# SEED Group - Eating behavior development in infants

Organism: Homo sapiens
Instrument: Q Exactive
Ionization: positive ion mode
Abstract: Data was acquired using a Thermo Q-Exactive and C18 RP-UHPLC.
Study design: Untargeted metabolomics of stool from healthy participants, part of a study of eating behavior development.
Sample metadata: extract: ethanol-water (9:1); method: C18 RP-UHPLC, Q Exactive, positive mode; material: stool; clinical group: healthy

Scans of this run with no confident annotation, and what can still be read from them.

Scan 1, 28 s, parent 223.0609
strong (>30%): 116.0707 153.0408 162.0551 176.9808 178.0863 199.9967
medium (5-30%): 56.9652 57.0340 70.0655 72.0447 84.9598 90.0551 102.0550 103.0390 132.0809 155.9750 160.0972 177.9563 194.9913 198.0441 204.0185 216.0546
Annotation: Low-mass fragments fit 160.0972 C7H14NO3+, 116.0707 C5H10NO2+, 103.0390 C4H7O3+, 102.0550 C4H8NO2+, 90.0551 C3H8NO2+, 72.0447 C3H6NO+, 70.0655 C4H8N+, 57.0340 C3H5O+. No formula scored well. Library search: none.

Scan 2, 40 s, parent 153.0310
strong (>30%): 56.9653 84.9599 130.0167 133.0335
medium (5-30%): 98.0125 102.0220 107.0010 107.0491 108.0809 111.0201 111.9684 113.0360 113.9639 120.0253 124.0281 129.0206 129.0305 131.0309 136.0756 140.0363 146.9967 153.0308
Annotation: Losses from the precursor: C2H2O to 111.0201. No formula scored well. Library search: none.

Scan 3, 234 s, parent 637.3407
strong (>30%): 89.0597 [C4H9O2+] 133.0858 637.3399 [C28H54NaO14+ precursor]
medium (5-30%): 71.0495 [C4H7O+] 73.0286 [C3H5O2+] 79.0544 [C6H7+] 81.0336 [C5H5O+] 81.0699 [C6H9+] 83.0492 [C5H7O+] 87.0442 [C4H7O2+] 91.0540 [C7H7+] 95.0854 [C7H11+] 97.0646 [C6H9O+] 105.0697 [C8H9+] 177.1125 [C8H17O4+] 188.1021 447.3440 [C26H48NaO4+]
weak (<5%): 93.0699 [C7H9+] 103.0389 [C4H7O3+] 119.0854 166.0893 577.3153
Annotation: C28H54NaO14+; most likely C28H54O14 as [M+Na]+. No structure assigned. Another ion of the same compound would help confirm this. Confidence 0.89.
